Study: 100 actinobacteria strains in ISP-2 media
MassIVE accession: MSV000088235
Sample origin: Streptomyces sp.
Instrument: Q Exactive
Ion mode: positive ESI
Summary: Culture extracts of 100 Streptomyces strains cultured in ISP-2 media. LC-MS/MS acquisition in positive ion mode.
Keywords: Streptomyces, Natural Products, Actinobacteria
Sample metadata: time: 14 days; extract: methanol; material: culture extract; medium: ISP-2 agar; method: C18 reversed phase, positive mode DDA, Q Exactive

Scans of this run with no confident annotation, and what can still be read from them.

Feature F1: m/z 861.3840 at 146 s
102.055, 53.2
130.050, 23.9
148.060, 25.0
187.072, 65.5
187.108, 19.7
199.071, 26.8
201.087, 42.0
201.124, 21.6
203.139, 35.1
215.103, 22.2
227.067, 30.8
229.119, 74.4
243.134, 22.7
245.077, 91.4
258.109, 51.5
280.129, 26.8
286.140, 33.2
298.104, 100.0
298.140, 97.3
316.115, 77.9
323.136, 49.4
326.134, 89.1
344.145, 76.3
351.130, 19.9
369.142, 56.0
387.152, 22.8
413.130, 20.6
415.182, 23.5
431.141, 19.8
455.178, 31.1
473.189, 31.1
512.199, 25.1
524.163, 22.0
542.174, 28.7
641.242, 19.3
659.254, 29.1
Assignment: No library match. No confident formula. Small ions: 148.060 C5H10NO4+, 130.050 C5H8NO3+, 102.055 C4H8NO2+.

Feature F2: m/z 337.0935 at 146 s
173.071, 9.9 = C10H9N2O+
174.074, 2.8
275.093, 100.0 = C16H11N4O+ (CH2O3 lost)
276.097, 11.1
301.072, 18.7 = C17H9N4O2+ (2 H2O lost)
302.076, 2.2
319.083, 19.9 = C17H11N4O3+ (H2O lost)
320.087, 2.5
337.094, 33.1 = precursor
Assignment: C17H13N4O4+; most likely C17H12N4O4 as [M+H]+. No structure assigned. (p = 0.84)

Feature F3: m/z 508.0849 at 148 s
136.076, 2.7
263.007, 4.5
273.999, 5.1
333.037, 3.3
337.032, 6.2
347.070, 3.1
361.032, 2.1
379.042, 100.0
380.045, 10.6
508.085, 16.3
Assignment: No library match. No confident formula. Neutral losses: C5H7NO3 to 379.042.
